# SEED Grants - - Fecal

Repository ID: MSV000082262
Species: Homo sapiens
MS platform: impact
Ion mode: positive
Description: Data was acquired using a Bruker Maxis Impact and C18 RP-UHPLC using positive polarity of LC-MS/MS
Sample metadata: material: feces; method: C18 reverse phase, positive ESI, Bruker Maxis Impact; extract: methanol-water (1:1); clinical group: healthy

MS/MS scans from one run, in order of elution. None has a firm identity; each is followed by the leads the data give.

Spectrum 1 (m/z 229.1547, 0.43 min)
++++ (60-100%)	142.086 [C7H12NO2+]; 229.154 [C11H21N2O3+ precursor]
++ (5-25%)	70.065 [C4H8N+]; 96.080 [C6H10N+]; 105.033 [C7H5O+]; 109.075 [C6H9N2+]; 114.055 [C5H8NO2+]; 121.075 [C7H9N2+]; 124.075 [C7H10NO+]; 143.090; 149.059; 151.122 [C9H15N2+]; 166.050; 167.071; 193.133 [C11H17N2O+]
+ (0-5%)	94.065 [C6H8N+]; 95.050 [C6H7O+]; 184.061
Result: C11H21N2O3+; most likely C11H20N2O3 as [M+H]+. No structure assigned. This scan alone may not settle the call.

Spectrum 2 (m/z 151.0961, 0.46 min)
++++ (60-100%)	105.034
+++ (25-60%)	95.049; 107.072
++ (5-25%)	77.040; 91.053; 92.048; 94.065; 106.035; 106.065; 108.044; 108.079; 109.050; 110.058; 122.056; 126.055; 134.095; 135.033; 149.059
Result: The ion is C6H15O4+.

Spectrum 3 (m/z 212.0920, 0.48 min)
++++ (60-100%)	105.033 [C7H5O+]; 126.055 [C6H8NO2+]
+++ (25-60%)	149.060 [C9H9O2+]
++ (5-25%)	87.044 [C4H7O2+]; 95.050 [C6H7O+]; 97.065 [C6H9O+]; 106.037; 111.032; 121.074; 135.092; 142.096; 146.096; 147.034; 150.063; 152.070 [C8H10NO2+]; 167.068; 210.149; 212.092 [C10H14NO4+ precursor]
Result: C10H14NO4+; most likely C10H13NO4 as [M+H]+. No structure assigned. This scan alone may not settle the call.

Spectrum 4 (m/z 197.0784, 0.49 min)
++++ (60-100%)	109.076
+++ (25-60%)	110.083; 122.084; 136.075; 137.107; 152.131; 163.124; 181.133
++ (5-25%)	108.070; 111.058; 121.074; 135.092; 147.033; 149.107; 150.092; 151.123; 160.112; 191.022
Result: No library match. No formula scored well.

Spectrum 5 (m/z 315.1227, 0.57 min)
++++ (60-100%)	149.059 [C9H9O2+]
+++ (25-60%)	105.033 [C7H5O+ benzoyl]
++ (5-25%)	150.062; 173.011; 180.113; 191.023; 243.144; 313.089
+ (0-5%)	295.165; 313.175
Result: [M+H]+ of C18H18O5, probably Diethylene glycol dibenzoate, O=C(OCCOCCOC(=O)c1ccccc1)c1ccccc1. This scan alone may not settle the call.
Candidates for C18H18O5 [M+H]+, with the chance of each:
Diethylene glycol dibenzoate, O=C(OCCOCCOC(=O)c1ccccc1)c1ccccc1 75%
not listed 25%

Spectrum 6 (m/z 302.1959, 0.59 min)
++++ (60-100%)	145.049 [C6H9O4+]; 202.107 [C9H16NO4+]
+++ (25-60%)	302.196 [C15H28NO5+ precursor]
++ (5-25%)	84.080 [C5H10N+]; 85.065 [C5H9O+]; 102.090 [C5H12NO+]; 123.044 [C7H7O2+]; 123.116 [C9H15+]; 147.041; 151.038 [C8H7O3+]; 157.084; 162.076 [C6H12NO4+]; 191.023; 203.110; 225.121
+ (0-5%)	99.044 [C5H7O2+]; 120.081 [C8H10N+]; 215.020
Result: C15H28NO5+; most likely C15H27NO5 as [M+H]+. No structure assigned. This scan alone may not settle the call.
Candidates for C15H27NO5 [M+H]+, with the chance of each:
CC1(C)CC(O)CC(C)(C)N1CCOC(=O)CCC(=O)O 42%
not listed 58%

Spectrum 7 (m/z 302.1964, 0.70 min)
++++ (60-100%)	102.091 [C5H12NO+]
+++ (25-60%)	123.116 [C9H15+]; 302.195 [C15H28NO5+ precursor]
++ (5-25%)	81.070 [C6H9+]; 84.081 [C5H10N+]; 128.106 [C7H14NO+]; 151.040 [C8H7O3+]; 157.084; 169.017; 187.028; 205.038
+ (0-5%)	95.086 [C7H11+]; 103.095; 115.006; 139.123; 191.059; 209.069
Result: [M+H]+ of C15H27NO5; best candidate, uncertain: CC1(C)CC(OC(=O)CCC(=O)O)CC(C)(C)N1CCO.
Candidates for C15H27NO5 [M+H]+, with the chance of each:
CC1(C)CC(OC(=O)CCC(=O)O)CC(C)(C)N1CCO 58%
CC1(C)CC(O)CC(C)(C)N1CCOC(=O)CCC(=O)O 5%
CCON1C(C)(C)CC(OC(=O)CCC(=O)O)CC1(C)C 4%
CC(O)N1C(C)(C)CC(OC(=O)CCC(=O)O)CC1(C)C 3%
not listed 30%

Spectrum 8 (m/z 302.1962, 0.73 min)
++++ (60-100%)	102.091 [C5H12NO+]
+++ (25-60%)	123.116 [C9H15+]
++ (5-25%)	81.070 [C6H9+]; 84.081 [C5H10N+]; 128.107 [C7H14NO+]; 157.083; 169.017; 187.027; 205.039; 302.196 [C15H28NO5+ precursor]
+ (0-5%)	103.094
Result: [M+H]+ of C15H27NO5; best candidate, uncertain: CC1(C)CC(OC(=O)CCC(=O)O)CC(C)(C)N1CCO.
Candidates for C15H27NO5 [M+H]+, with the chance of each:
CC1(C)CC(OC(=O)CCC(=O)O)CC(C)(C)N1CCO 60%
CC1(C)CC(O)CC(C)(C)N1CCOC(=O)CCC(=O)O 5%
CCON1C(C)(C)CC(OC(=O)CCC(=O)O)CC1(C)C 4%
CC(O)N1C(C)(C)CC(OC(=O)CCC(=O)O)CC1(C)C 3%
not listed 28%

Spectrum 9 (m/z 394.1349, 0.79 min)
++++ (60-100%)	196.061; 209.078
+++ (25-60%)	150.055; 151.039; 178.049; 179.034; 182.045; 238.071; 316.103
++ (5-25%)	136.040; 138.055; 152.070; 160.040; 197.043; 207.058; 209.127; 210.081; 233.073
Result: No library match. No formula scored well.

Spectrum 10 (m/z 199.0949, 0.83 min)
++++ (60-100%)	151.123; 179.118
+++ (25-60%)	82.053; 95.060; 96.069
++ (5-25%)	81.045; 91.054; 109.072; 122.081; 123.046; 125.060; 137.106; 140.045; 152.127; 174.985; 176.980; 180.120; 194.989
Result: Best ion formula, uncertain: C8H16NaO4+. Another ion of the same compound would help confirm this. Some main peaks are unassigned, so the spectrum may be mixed.

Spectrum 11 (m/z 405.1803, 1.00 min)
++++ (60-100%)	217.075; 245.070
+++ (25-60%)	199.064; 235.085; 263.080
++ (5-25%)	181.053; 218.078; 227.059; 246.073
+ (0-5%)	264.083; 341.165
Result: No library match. Tentative formulas, best first: C19H25N4O6+ 0.08.

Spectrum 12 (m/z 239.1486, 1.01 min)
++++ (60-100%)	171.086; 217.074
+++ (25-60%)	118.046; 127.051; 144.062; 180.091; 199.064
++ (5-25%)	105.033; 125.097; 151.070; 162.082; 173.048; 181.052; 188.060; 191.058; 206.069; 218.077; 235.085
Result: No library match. No formula scored well. Losses from the precursor: C5H8 to 171.086.

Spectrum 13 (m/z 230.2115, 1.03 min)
++++ (60-100%)	114.091 [C6H12NO+]; 115.094; 130.122 [C7H16NO+]
++ (5-25%)	84.081 [C5H10N+]; 85.065 [C5H9O+]; 86.096 [C5H12N+]; 90.091 [C4H12NO+]; 105.034; 116.070 [C5H10NO2+]; 118.045; 149.060; 217.074; 230.212 [C13H28NO2+ precursor]
+ (0-5%)	131.126; 159.031
Result: Best ion formula, uncertain: C13H28NO2+.

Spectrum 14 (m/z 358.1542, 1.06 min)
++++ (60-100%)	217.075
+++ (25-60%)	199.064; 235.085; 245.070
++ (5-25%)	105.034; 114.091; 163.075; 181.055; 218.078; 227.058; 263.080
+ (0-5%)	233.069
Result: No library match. No formula scored well.

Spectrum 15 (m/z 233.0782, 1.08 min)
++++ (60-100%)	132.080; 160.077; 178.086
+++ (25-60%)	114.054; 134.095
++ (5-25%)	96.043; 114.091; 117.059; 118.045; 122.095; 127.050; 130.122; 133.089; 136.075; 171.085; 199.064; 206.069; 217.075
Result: Probably not a sample metabolite as such: calcium adduct ion, CaC8H19NO2S+.
